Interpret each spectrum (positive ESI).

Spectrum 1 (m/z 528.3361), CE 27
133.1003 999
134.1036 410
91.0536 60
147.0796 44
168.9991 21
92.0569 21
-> Best ion formula, uncertain: C32H47O6+. What was isolated is the M+1 isotope of that ion. (p = 0.79). Observed at 436 s.

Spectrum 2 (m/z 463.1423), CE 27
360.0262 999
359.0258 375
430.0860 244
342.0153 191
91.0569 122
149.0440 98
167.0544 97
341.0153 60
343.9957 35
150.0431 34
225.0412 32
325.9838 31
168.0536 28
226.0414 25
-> Reads as siloxane background ion. A better scan would help confirm this. (p = 0.93) The spectrum may be mixed. Observed at 437 s.

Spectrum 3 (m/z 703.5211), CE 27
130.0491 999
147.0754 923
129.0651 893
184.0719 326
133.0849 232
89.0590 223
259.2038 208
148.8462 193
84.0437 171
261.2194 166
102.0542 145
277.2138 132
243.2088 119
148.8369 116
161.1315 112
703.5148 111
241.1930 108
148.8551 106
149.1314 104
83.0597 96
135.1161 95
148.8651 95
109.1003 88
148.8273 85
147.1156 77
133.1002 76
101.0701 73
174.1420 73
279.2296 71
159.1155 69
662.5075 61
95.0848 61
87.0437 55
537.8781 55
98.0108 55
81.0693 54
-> Small ions: 135.1161 C10H15+, 102.0542 C4H8NO2+, 101.0701 C4H9N2O+, 89.0590 C4H9O2+, 87.0437 C4H7O2+. Often a marker: 89.0590 (polyethylene glycol unit); isomers are possible. Observed at 437 s.

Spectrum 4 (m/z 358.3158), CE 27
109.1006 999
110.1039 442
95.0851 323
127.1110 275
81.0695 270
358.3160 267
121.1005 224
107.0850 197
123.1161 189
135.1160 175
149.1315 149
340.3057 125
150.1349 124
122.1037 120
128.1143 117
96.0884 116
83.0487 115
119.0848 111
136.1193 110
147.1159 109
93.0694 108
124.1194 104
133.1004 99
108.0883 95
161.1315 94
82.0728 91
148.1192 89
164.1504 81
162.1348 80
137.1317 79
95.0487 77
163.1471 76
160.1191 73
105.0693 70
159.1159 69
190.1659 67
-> Composition C25H41O+; not identified further. What was isolated is the M+1 isotope of that ion. (p = 0.94). Observed at 438 s.

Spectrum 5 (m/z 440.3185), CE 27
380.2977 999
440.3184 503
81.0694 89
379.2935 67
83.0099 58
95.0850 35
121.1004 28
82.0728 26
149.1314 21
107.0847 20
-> Composition C27H44NaO3+; not identified further. What was isolated is the M+1 isotope of that ion. Observed at 438 s.

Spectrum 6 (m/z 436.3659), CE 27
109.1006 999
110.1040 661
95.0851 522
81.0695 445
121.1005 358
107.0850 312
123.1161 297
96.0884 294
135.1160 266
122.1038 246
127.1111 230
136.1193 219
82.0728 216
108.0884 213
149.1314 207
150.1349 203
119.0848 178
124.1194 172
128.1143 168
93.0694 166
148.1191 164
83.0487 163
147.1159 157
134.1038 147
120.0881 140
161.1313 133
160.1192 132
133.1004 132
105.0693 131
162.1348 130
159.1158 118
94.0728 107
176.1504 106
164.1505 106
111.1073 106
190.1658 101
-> Small ions: 109.1006 C8H13+, 95.0851 C7H11+, 93.0694 C7H9+, 81.0695 C6H9+. Observed at 438 s.

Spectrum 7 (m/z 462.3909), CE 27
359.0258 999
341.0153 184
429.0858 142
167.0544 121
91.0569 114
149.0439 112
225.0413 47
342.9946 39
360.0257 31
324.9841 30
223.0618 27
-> Reads as siloxane background ion. (p = 0.95) The spectrum may be mixed. Observed at 438 s.

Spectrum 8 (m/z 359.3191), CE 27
109.1006 999 C8H13+
95.0850 975 C7H11+
341.3026 761 C21H41O3+ (H2O lost)
81.0694 500 C6H9+
97.1007 446 C7H13+
110.1039 434
85.1007 409 C6H13+
123.1161 350 C9H15+
83.0851 306 C6H11+
111.1162 210 C8H15+
359.3189 163
137.1315 152 C10H17+
285.2768 137 C18H37O2+ (C3H6O2 lost)
96.0884 124
127.1109 123 C8H15O+
121.1003 117 C9H13+
82.0728 108
135.1159 100 C10H15+
122.1035 97
128.1142 96
150.1347 93
136.1192 91
148.1190 86
162.1347 79
107.0849 76 C8H11+
108.0881 69
93.0693 67 C7H9+
149.1313 65 C11H17+
111.1070 64
267.2667 59 C18H35O+ (C3H8O3 lost)
163.1465 54 C12H19+
164.1505 53
159.1157 53 C12H15+
119.0847 53 C9H11+
124.1193 48
133.1001 47 C10H13+
-> Likely the lipid MG 18:0 (C21H42O4, [M+H]+). A better scan would help confirm this. (p = 0.70). Observed at 438 s.

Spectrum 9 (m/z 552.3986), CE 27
184.0721 999 C5H15NO4P+
104.1064 324 C5H14NO+
552.3986 179 C28H59NO7P+ (precursor)
534.3873 92 C28H57NO6P+ (H2O lost)
202.0834 51
484.3390 41 C23H51NO7P+ (C5H8 lost)
86.0958 35
142.9376 28
311.2930 24
369.3351 22
-> Likely formula C28H58NO7P ([M+H]+, ion C28H59NO7P+). (p = 0.96). Observed at 438 s.

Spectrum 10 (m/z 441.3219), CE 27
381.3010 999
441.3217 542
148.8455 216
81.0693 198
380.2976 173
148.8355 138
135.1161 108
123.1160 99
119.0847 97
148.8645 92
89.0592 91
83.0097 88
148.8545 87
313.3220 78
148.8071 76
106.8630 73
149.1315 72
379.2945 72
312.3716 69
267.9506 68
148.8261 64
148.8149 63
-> Precursor loses C2H4O2 to 381.3010. Small ions: 135.1161 C10H15+, 89.0592 C4H9O2+. Observed at 439 s.

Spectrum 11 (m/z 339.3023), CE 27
339.3022 999 C25H39+ (precursor)
95.0850 324 C7H11+
109.1006 302 C8H13+
121.1004 286 C9H13+
81.0695 240 C6H9+
159.1158 233 C12H15+
135.1160 228 C10H15+
123.1161 224 C9H15+
107.0849 217 C8H11+
147.1159 209 C11H15+
215.1780 198 C16H23+
161.1314 192 C12H17+
201.1624 187 C15H21+
149.1315 181 C11H17+
173.1313 179 C13H17+
119.0848 177 C9H11+
187.1469 169 C14H19+
133.1004 166 C10H13+
189.1625 152 C14H21+
229.1934 146 C17H25+
175.1470 146 C13H19+
163.1471 138 C12H19+
203.1780 130 C15H23+
145.1002 129 C11H13+
283.2400 122 C21H31+ (C4H8 lost)
93.0694 119 C7H9+
269.2245 116 C20H29+ (C5H10 lost)
243.2090 107 C18H27+ (C7H12 lost)
137.1317 99 C10H17+
177.1626 96 C13H21+
105.0693 92 C8H9+
255.2089 84 C19H27+ (C6H12 lost)
213.1624 81 C16H21+
257.2245 80 C19H29+ (C6H10 lost)
217.1935 79 C16H25+
83.0851 78 C6H11+
-> Best ion formula, uncertain: C25H39+. (p = 0.58). Observed at 439 s.
Candidates for C25H42O2 [M+H-2H2O]+, with the chance of each: CC(=CCCC(C)C1CCC2(C)CC3(O)C(C)CCC3C(C)=CCC12)CO: 0.11; CC(=CCCC(C)C1(O)CCC(C)=CCC=C(C)CCC=C(C)CC1)CO: 0.04; something else: 0.85

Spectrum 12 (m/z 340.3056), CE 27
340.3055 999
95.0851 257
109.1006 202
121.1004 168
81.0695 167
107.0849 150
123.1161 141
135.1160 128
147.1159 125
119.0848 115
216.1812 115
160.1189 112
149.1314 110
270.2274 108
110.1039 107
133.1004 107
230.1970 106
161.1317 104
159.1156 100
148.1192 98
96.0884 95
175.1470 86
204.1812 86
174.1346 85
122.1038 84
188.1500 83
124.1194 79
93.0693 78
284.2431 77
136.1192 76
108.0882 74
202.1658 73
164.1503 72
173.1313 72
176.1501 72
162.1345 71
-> Precursor loses C4H8 to 284.2431. Small ions: 109.1006 C8H13+, 95.0851 C7H11+, 81.0695 C6H9+. Observed at 439 s.

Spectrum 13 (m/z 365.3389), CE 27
95.0850 999 C7H11+
109.1006 643 C8H13+
147.1157 522 C11H15+
121.1005 510 C9H13+
175.1469 495 C13H19+
81.0695 458 C6H9+
111.0798 457 C7H11O+
149.1316 367 C11H17+
161.1314 353 C12H17+
93.0694 328 C7H9+
329.3180 324 C24H41+ (2 H2O lost)
133.1004 302 C10H13+
107.0849 299 C8H11+
135.1160 294 C10H15+
83.0849 233 C6H11+
203.0514 213
97.1006 206 C7H13+
125.0952 196 C8H13O+
119.0847 172 C9H11+
123.1158 165 C9H15+
183.1730 152 C12H23O+
79.0536 128 C6H7+
85.1006 127 C6H13+
91.0536 120 C7H7+
185.0408 117
365.3388 100 C24H45O2+ (precursor)
247.2399 73 C18H31+
163.1469 66 C12H19+
190.0926 57
147.0414 56
123.9242 55
177.8438 51
228.9399 50
198.1811 48
262.2156 48
160.8473 47
-> Composition C24H45O2+; not identified further. (p = 0.97). Observed at 440 s.

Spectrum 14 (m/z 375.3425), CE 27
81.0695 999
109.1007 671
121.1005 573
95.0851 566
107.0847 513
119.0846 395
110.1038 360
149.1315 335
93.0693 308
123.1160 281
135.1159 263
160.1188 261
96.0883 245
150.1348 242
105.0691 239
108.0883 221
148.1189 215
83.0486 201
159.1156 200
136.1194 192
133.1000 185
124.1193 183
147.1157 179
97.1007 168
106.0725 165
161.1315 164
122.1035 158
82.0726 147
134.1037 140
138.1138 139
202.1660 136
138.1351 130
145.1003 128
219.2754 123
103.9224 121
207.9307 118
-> Composition C25H44NO+; not identified further. What was isolated is the M+1 isotope of that ion. (p = 0.96). Observed at 440 s.

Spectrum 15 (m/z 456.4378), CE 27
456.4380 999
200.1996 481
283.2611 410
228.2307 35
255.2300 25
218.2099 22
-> Formula candidates: C28H58NO3+ (100% of fragment height). Top candidate: [M+H]+ of C28H57NO3. Under C28H58NO3+: peaks explained: 283.2611 C18H35O2+, 255.2300 C16H31O2+, 228.2307 C14H30NO+, 218.2099 C12H28NO2+, 200.1996 C12H26NO+. Observed at 441 s.

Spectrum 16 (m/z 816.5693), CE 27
184.0721 999 C5H15NO4P+
86.0960 34
124.9991 21
-> Likely the lipid PC 36:3;O2 (C44H82NO10P, [M+H]+). (p = 0.88). Observed at 441 s.

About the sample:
Sample origin: Helicoverpa armigera
Mass spectrometer: Thermo Fusion Tribrid Orbitrap
This injection: method: positive mode; treatment: artificial diet with rCanPI-7 protease inhibitor; medium: artificial diet; material: whole larvae; time: late response (48 h); chromatography: Reversed phase; ACQUITY UPLC HSS T3 (100 x 2.1mm,1.8um)
Study: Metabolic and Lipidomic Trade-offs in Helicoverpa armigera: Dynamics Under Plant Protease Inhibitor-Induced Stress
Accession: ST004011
